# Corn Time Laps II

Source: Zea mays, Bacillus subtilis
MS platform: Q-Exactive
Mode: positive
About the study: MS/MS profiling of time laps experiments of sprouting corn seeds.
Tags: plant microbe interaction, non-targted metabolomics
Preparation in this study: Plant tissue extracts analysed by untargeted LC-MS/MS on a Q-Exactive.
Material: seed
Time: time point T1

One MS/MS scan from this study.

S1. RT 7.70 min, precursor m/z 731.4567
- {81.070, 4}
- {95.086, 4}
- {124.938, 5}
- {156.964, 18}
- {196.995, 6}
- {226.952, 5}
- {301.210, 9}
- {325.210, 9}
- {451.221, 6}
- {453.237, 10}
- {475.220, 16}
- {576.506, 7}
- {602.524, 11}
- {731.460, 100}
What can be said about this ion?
Best ion formula, uncertain: C40H69NaO8P+. A better scan would help confirm this.
